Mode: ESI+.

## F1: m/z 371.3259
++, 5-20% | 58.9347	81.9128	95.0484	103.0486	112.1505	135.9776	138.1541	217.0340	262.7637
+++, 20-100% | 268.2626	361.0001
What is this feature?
Peaks explained: 268.2626 C17H34NO+, 95.0484 C6H7O+. Ion formula probably C21H43N2O3+. Observed at 8.6 min.

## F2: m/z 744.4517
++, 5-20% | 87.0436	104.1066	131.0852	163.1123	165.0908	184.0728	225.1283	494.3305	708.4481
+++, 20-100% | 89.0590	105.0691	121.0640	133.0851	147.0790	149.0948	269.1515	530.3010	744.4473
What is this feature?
C38H66NO13+; most likely C38H62O13 as [M+NH4]+. No structure assigned. A better scan would help confirm this. Observed at 8.8 min.
Ranked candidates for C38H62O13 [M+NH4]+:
OCCOCCOCCOCCOCCOCCOCCOCCOCCOCCOCCOCCOc1ccc(CCc2ccccc2)cc1 (in silico), p=0.07
CC(c1ccccc1)c1ccc(OCCOCCOCCOCCOCCOCCOCCOCCOCCOCCOCCOCCO)cc1 (in silico), p=0.03
none of these, p=0.90

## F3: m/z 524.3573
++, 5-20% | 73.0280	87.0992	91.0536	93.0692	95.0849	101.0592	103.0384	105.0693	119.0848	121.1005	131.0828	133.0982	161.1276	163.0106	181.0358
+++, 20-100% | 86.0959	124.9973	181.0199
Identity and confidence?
Ion formula probably C29H50NO7+. The call may need more than this one scan. Observed at 8.8 min.

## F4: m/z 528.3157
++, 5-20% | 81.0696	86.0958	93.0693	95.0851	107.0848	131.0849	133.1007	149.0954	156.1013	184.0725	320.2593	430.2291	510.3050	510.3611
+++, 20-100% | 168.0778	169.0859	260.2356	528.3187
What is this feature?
Mass differences fit H2O to 510.3050. Low-mass fragments fit 156.1013 C8H14NO2+, 149.0954 C10H13O+, 133.1007 C10H13+, 131.0849 C10H11+, 107.0848 C8H11+, 95.0851 C7H11+, 93.0693 C7H9+, 81.0696 C6H9+. No confident formula. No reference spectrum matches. Observed at 8.8 min.

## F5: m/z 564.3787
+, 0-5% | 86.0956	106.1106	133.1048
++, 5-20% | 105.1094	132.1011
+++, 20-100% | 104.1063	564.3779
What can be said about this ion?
Low-mass fragments fit 132.1011 C6H14NO2+, 104.1063 C5H14NO+. Often a marker: 104.1063 (choline); isomers are possible. Candidate ion formulas, none certain: C34H50N3O4+ (score 0.43, explains 65%). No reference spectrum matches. Observed at 9.1 min.

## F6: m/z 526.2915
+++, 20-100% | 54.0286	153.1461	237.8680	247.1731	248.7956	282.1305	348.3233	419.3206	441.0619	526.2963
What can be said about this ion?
The ion is C27H45NO7P+. A better scan would help confirm this. Observed at 9.1 min.

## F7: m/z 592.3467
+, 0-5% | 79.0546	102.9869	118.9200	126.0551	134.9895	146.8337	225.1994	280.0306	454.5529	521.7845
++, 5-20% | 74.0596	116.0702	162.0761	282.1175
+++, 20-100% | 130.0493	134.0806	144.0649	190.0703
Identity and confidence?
Low-mass fragments fit 144.0649 C6H10NO3+, 134.0806 C5H12NO3+, 130.0493 C5H8NO3+, 116.0702 C5H10NO2+, 74.0596 C3H8NO+. Candidate ion formulas, none certain: C32H50NO9+ (score 0.63, explains 67%). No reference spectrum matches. Observed at 9.1 min.

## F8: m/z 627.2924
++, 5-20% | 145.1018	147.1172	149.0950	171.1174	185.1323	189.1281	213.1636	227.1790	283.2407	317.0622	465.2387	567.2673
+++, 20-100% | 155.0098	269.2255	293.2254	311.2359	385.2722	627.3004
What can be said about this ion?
Mass differences fit C6H10O5 to 465.2387. Low-mass fragments fit 149.0950 C10H13O+. No confident formula. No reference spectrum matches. Observed at 9.3 min.

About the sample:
Source given for the study: environmental samples
Instrument: LTQ Orbitrap Elite
Run details: method: positive mode DDA LC-MS/MS, LTQ Orbitrap Elite; extract: PPL solid-phase extraction; setting: coastal pier, diel sampling; material: seawater dissolved organic matter
Project: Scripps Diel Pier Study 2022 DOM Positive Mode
